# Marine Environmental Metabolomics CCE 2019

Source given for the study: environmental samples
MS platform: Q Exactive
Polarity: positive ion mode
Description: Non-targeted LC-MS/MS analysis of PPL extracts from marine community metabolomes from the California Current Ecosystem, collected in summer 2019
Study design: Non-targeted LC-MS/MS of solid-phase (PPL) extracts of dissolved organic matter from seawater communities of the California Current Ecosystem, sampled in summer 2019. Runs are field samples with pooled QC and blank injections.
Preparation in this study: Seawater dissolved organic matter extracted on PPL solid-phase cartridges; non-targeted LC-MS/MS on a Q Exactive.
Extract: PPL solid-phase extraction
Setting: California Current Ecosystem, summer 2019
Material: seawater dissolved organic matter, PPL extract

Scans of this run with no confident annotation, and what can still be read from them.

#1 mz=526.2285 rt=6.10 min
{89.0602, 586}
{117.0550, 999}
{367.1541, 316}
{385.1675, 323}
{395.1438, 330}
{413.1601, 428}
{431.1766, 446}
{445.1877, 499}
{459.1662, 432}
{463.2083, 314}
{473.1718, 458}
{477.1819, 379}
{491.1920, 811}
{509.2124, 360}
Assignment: Best ion formula, uncertain: C25H36NO11+.
Assigned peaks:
  m/z 89.0602 C4H9O2+
  m/z 117.0550 C5H9O3+
  m/z 367.1541 C22H23O5+
  m/z 395.1438 C15H25NO11+•
  m/z 413.1601 C23H25O7+
  m/z 445.1877 C24H29O8+ (loss of CH7NO3)
  m/z 459.1662 C24H27O9+ (loss of CH9NO2)
  m/z 491.1920 C25H31O10+ (loss of H2O + NH3)

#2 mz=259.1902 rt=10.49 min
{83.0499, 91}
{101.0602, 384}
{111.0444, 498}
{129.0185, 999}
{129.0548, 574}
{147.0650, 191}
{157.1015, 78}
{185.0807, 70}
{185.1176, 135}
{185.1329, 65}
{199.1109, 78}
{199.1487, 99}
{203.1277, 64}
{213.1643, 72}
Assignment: C14H27O4+; most likely C14H26O4 as [M+H]+. No structure assigned. Likely class: Fatty Acyls.
Assigned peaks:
  m/z 83.0499 C5H7O+
  m/z 101.0602 C5H9O2+
  m/z 111.0444 C6H7O2+
  m/z 129.0548 C6H9O3+
  m/z 147.0650 C6H11O4+
  m/z 157.1015 C12H13+
  m/z 185.1176 C10H17O3+ (loss of C4H10O)
  m/z 203.1277 C10H19O4+ (loss of C4H8)
Structure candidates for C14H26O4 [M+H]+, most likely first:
  Diisobutyl adipate, CC(C)COC(=O)CCCCC(=O)OCC(C)C 0.09
  dibutyladipate, CCCCOC(=O)CCCCC(=O)OCCCC 0.07
  none of these 0.84

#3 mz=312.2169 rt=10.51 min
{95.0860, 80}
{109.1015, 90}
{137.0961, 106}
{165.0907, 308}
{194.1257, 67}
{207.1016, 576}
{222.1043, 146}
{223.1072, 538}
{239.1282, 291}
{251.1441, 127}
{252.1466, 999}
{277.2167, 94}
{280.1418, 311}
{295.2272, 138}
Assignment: Best ion formula, uncertain: C17H30NO4+. Some main peaks are unassigned, so the spectrum may be mixed.

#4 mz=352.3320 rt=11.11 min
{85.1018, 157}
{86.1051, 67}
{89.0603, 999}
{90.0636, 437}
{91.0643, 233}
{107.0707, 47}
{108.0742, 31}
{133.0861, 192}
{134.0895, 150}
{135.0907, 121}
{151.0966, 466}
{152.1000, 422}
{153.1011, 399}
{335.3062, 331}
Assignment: Mass differences fit NH3 to 335.3062. Low-mass fragments fit 133.0861 C6H13O3+, 89.0603 C4H9O2+, 85.1018 C6H13+.

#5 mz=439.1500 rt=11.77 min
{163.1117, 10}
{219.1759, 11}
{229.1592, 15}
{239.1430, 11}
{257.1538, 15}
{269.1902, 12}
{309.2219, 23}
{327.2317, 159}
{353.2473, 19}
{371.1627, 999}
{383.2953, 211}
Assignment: Tentative formulas, best first: C23H23N2O7+ 0.37.
